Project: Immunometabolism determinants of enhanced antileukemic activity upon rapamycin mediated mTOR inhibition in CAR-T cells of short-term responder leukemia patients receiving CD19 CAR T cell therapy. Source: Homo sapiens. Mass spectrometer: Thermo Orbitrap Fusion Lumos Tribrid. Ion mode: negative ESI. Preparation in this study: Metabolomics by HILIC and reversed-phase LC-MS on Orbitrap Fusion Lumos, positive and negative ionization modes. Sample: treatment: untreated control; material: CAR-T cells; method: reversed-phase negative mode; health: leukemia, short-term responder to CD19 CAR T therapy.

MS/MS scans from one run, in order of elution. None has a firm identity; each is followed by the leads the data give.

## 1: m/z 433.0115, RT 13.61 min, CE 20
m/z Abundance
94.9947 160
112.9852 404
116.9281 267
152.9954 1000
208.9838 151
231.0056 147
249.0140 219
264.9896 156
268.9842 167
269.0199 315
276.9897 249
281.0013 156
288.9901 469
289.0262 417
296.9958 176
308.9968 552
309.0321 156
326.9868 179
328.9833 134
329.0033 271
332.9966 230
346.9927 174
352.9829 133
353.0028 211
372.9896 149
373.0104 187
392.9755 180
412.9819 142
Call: No confident match or formula. The spectrum may be mixed.

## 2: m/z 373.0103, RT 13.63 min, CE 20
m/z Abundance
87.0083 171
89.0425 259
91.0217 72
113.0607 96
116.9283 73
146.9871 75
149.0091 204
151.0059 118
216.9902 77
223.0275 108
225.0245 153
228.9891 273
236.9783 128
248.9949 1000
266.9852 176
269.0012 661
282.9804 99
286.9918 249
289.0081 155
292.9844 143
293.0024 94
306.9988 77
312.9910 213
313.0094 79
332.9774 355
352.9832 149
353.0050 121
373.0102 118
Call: No confident match or formula. The spectrum may be mixed.

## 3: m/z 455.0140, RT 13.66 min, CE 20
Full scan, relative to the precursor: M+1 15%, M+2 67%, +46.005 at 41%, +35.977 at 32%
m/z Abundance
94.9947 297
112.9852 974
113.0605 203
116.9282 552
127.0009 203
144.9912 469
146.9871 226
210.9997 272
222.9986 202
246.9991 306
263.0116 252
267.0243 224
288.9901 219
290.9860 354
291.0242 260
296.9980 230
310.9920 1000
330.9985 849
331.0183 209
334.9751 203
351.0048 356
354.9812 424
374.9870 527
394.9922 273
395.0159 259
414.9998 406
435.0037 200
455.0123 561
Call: Precursor loses C2H4O2 to 394.9922.

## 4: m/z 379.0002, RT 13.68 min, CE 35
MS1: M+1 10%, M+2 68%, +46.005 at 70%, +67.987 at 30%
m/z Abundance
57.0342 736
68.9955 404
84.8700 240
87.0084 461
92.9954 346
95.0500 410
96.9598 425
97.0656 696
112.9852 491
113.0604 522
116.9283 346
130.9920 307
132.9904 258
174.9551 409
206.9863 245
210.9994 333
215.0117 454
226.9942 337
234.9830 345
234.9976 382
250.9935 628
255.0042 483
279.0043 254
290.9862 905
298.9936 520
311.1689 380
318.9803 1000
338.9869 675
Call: Unassigned.

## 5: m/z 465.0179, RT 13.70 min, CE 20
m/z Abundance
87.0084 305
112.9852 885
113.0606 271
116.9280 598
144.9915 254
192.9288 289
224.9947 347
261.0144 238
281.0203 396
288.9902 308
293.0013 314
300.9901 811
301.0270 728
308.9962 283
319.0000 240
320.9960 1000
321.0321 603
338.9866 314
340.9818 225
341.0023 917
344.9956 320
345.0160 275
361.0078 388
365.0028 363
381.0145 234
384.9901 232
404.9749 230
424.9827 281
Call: Unknown. The spectrum may be mixed.

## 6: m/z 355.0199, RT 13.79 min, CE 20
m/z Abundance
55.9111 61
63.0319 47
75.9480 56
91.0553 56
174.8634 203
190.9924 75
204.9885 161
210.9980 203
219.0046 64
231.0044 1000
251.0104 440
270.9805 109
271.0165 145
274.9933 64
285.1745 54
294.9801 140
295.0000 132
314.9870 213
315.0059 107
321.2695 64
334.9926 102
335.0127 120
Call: Unassigned. The spectrum may be mixed.

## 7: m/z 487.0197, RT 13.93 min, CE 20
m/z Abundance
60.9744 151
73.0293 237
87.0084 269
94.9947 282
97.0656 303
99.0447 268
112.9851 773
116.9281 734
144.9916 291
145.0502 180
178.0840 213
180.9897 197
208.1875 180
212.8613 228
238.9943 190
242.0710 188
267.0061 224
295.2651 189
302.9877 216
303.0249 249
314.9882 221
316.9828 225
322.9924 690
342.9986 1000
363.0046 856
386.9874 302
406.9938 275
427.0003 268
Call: Unknown. The spectrum may be mixed.

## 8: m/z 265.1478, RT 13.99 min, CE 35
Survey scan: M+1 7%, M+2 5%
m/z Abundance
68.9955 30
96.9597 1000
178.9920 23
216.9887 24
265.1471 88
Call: Likely Dodecyl sulfate, CCCCCCCCCCCCOS(=O)(=O)O or a close isomer (C12H26O4S, [M-H]-).
Peak assignments: 265.1471: C12H25O4S- (precursor); 96.9597: HO4S-
Possible structures for C12H26O4S [M-H]- (probability): Dodecyl sulfate, CCCCCCCCCCCCOS(=O)(=O)O 0.79; other 0.21

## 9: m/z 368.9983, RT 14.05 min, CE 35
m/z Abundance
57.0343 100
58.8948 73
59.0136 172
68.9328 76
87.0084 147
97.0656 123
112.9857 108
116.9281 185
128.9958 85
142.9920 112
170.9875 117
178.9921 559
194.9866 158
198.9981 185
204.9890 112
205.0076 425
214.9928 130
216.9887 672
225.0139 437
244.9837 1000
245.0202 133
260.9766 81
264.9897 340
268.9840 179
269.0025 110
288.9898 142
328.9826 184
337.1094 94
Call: Unknown. The spectrum may be mixed.

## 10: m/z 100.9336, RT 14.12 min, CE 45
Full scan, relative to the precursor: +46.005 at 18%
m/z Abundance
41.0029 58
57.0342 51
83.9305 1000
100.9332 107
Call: Unassigned.

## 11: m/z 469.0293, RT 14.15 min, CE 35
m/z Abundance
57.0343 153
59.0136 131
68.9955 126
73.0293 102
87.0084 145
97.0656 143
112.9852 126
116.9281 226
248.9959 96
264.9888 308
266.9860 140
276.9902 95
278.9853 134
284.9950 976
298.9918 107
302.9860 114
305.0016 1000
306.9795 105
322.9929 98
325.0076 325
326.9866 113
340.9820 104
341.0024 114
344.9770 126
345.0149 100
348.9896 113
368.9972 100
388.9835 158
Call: Not annotated. The spectrum may be mixed.

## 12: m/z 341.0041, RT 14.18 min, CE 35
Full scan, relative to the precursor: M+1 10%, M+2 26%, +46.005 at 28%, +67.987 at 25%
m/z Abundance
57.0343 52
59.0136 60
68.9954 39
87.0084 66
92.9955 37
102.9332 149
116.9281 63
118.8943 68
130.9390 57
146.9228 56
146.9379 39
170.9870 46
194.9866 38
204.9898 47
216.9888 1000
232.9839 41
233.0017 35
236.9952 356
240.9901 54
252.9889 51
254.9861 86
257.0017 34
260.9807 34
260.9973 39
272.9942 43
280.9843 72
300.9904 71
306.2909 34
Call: Unknown.

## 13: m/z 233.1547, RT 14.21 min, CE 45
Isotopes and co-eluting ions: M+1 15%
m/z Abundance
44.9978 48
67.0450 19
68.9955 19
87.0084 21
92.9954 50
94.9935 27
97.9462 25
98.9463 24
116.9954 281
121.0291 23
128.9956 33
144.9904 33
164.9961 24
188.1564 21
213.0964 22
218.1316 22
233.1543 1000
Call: Composition C15H21O2-; not identified further.

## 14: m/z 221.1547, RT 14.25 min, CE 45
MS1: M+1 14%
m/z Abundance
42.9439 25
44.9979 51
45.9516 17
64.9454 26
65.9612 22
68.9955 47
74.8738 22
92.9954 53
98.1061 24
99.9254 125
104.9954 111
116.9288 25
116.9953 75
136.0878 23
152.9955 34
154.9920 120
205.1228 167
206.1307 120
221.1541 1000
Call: Likely formula C14H22O2 ([M-H]-, ion C14H21O2-).

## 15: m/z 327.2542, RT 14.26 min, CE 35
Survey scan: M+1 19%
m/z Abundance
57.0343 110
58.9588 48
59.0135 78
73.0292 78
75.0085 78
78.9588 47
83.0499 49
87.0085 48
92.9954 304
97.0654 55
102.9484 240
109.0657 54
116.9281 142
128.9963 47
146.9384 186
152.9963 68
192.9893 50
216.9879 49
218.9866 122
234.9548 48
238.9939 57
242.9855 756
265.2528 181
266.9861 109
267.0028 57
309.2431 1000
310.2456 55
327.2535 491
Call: Composition C19H35O4-; not identified further. Much of the strong signal is not assigned to this ion.

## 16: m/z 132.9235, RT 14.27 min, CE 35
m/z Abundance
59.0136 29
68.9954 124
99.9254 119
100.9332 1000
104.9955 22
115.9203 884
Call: Reads as inorganic or metal-containing ion.

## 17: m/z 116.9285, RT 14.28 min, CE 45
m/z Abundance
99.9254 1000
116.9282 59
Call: Reads as inorganic or metal-containing ion. A better scan would help confirm this.

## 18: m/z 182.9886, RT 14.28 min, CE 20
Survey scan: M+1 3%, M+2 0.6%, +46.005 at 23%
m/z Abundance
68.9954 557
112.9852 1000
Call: Composition C3HF6O2-; not identified further. Likely class: Organooxygen compounds.
Peak assignments: 112.9852: C2F3O2- (CHF3 lost); 68.9954: CF3-

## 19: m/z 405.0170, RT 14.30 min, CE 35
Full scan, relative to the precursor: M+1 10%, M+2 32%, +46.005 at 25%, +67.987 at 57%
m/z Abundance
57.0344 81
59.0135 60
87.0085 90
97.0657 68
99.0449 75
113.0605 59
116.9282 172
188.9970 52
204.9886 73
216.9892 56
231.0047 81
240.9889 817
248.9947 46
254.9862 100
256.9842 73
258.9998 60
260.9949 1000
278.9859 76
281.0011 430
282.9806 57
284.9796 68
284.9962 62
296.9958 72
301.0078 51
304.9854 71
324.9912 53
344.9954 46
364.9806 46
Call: Unassigned.
